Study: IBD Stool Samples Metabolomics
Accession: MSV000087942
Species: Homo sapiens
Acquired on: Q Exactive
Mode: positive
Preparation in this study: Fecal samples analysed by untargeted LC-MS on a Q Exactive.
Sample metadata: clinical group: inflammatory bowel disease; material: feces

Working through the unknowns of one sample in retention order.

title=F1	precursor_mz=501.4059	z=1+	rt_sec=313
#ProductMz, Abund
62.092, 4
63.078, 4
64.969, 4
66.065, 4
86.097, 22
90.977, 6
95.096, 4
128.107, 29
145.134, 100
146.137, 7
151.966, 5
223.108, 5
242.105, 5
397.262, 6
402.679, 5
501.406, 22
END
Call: Ion C31H53N2O3+, likely [M+H]+ of C31H52N2O3; structure open. Class: Steroids and steroid derivatives.
Chance of each structure for C31H52N2O3 [M+H]+: CC(=O)NCCCCCNC(=O)CCC(C)C1CCC2C3CCC4CC(=O)CCC4(C)C3CCC12C (in silico) 11% | none of these 89%

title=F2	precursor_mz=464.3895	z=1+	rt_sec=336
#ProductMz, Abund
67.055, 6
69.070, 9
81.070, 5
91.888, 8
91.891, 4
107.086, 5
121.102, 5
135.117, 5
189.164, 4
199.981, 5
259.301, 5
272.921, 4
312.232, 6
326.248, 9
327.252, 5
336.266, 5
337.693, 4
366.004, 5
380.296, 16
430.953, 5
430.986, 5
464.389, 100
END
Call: Best ion formula, uncertain: C32H50NO+. A better scan would help confirm this.

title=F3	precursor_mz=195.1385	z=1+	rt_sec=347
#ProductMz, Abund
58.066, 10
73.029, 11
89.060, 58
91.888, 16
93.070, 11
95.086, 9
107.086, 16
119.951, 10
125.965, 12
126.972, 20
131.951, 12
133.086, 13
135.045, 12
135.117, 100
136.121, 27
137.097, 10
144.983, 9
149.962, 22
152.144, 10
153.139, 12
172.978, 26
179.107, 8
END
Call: Losses from the precursor: C2H4O2 to 135.117. Ion C12H19O2+, likely [M+H]+ of C12H18O2; structure open.

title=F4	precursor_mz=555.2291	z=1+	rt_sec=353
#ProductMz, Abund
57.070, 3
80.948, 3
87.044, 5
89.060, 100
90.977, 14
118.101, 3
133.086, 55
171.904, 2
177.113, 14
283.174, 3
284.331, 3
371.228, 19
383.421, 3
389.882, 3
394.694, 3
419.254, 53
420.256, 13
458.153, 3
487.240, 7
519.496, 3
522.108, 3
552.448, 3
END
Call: Fragments with one fitting formula: 133.086 C6H13O3+, 89.060 C4H9O2+, 87.044 C4H7O2+. Often a marker: 133.086 (polyethylene glycol unit), 89.060 (polyethylene glycol unit); isomers are possible.

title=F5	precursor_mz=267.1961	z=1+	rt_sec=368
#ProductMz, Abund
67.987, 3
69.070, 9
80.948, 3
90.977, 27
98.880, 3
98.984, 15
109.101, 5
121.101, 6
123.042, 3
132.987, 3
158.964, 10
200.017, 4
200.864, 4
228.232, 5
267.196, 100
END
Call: Best ion formula, uncertain: C16H27O3+. The call may need more than this one scan.
